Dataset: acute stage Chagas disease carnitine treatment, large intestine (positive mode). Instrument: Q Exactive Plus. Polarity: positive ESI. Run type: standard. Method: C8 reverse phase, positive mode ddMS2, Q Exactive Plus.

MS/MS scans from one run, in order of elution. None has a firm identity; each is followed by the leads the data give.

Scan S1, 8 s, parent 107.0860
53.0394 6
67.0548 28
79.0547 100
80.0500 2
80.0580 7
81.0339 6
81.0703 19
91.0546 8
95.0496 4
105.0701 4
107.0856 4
Best ion formula, uncertain: C8H11+. (p = 0.82).
Annotated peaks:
m/z 53.0394 C4H5+ (C4H6 lost)
m/z 67.0548 C5H7+ (C3H4 lost)
m/z 79.0547 C6H7+ (C2H4 lost)
m/z 81.0703 C6H9+ (C2H2 lost)
m/z 91.0546 C7H7+ (CH4 lost)
m/z 107.0856 precursor

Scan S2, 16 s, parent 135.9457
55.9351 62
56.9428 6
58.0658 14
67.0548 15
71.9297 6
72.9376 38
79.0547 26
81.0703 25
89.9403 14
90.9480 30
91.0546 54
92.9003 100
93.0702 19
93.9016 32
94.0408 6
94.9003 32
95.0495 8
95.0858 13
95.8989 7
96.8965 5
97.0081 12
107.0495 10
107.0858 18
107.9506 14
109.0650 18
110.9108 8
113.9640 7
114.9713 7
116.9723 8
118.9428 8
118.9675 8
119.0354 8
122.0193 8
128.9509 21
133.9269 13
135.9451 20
Losses from the precursor: CO to 107.9506, CH2O2 to 89.9403.

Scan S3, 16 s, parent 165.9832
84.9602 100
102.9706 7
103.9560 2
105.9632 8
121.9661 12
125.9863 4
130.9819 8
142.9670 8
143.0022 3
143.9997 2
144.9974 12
Likely inorganic or metal-containing ion. (p = 0.80)

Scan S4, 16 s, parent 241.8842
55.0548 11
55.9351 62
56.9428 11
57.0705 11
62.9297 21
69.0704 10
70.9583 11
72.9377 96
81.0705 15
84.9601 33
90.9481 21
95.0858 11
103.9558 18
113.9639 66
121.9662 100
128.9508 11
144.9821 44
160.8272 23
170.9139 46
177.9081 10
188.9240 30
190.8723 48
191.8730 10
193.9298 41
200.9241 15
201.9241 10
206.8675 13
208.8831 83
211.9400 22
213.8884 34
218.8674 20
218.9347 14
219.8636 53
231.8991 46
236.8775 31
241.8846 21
Likely inorganic or metal-containing ion. (p = 0.80)

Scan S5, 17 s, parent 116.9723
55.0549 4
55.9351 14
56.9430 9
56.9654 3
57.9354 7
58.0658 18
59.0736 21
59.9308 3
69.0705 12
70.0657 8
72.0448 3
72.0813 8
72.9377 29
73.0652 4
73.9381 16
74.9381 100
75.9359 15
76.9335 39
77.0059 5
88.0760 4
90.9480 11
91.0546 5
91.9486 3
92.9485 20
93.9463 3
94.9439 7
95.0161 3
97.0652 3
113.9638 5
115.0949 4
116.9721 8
Likely inorganic or metal-containing ion. (p = 0.80)

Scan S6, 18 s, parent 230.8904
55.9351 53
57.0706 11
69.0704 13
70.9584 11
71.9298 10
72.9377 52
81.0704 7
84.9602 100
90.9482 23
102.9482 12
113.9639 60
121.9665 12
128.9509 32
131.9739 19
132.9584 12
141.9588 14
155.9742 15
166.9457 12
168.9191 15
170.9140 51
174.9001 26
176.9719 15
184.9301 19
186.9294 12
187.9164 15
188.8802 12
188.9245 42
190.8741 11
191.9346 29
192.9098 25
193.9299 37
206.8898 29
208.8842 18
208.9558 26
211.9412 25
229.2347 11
Likely inorganic or metal-containing ion. (p = 0.65)

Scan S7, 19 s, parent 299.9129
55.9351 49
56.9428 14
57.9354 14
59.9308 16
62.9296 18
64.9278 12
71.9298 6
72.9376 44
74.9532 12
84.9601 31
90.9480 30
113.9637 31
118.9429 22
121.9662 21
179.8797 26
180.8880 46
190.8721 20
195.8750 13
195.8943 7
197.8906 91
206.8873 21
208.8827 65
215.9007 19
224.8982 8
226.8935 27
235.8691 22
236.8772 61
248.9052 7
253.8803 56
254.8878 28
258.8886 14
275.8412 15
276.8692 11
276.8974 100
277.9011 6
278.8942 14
Likely inorganic or metal-containing ion. (p = 0.80)

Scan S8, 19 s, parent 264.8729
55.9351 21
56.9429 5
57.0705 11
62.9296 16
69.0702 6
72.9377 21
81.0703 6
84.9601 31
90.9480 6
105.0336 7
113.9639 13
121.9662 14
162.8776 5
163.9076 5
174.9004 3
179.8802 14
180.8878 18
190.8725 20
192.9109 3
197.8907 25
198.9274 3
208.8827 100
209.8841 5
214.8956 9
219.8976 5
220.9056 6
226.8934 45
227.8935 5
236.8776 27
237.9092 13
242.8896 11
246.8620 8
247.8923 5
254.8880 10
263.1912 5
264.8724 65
Likely inorganic or metal-containing ion. (p = 0.65)

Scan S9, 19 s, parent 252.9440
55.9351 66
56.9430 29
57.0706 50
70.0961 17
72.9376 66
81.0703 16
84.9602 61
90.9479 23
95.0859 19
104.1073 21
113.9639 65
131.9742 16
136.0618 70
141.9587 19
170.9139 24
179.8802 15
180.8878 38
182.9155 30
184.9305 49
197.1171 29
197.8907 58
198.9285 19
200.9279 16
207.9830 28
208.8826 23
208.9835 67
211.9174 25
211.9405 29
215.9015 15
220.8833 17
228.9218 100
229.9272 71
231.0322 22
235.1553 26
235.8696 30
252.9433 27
Likely inorganic or metal-containing ion. (p = 0.80)

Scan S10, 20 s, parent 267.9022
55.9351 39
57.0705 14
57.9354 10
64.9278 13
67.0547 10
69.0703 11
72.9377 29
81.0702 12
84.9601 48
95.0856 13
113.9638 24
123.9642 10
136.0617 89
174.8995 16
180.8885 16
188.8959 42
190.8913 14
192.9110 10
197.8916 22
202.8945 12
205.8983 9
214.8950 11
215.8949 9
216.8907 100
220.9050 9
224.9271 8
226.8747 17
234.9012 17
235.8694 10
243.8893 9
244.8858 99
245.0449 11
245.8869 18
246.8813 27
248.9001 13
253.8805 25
Likely inorganic or metal-containing ion. (p = 0.80)

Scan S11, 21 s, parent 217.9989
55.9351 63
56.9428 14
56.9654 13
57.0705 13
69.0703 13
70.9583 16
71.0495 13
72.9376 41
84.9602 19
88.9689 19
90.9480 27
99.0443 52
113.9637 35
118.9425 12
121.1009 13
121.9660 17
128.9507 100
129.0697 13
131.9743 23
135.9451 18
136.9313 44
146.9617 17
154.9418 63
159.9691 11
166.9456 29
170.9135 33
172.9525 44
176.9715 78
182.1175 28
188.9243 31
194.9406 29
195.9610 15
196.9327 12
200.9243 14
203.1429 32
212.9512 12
Likely inorganic or metal-containing ion. (p = 0.65)

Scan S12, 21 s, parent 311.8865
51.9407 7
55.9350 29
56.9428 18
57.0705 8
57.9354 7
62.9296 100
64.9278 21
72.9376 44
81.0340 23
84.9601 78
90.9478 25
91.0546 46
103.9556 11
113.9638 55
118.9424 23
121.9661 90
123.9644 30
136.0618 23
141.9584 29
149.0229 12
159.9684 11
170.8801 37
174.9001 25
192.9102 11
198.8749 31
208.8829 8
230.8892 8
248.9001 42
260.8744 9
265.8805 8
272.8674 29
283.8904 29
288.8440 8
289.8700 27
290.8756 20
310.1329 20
Likely inorganic or metal-containing ion. (p = 0.80)

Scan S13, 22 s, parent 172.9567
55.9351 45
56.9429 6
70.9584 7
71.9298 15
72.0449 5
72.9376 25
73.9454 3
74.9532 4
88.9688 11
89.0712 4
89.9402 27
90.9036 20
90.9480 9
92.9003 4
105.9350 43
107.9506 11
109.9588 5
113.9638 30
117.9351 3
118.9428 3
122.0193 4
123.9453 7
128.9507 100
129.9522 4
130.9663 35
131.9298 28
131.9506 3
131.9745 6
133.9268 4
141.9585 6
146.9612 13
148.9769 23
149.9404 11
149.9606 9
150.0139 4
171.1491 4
Likely inorganic or metal-containing ion. (p = 0.80)

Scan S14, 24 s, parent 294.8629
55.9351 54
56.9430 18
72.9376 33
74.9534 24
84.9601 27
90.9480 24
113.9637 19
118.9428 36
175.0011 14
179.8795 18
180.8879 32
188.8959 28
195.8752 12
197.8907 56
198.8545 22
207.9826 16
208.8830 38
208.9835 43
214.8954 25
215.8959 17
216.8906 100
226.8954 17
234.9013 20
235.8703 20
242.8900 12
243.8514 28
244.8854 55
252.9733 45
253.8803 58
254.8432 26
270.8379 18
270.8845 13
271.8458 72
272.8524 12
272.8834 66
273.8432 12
Likely inorganic or metal-containing ion. (p = 0.80)

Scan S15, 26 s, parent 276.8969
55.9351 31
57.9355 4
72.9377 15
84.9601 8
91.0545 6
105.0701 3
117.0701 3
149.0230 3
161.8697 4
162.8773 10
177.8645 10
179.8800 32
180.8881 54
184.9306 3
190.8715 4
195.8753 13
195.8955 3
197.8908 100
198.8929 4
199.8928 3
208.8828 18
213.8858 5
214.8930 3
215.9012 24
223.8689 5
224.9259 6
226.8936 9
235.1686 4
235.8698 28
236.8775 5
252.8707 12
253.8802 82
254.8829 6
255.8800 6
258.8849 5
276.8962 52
Likely inorganic or metal-containing ion. (p = 0.80)

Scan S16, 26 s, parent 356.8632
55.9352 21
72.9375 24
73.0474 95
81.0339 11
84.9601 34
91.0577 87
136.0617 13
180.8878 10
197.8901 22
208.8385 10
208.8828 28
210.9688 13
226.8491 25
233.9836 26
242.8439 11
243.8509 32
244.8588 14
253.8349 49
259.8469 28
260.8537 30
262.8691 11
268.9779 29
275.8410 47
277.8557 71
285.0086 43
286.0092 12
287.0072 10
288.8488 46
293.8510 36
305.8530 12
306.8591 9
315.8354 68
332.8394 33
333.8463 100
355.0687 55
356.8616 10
Likely inorganic or metal-containing ion. (p = 0.80)
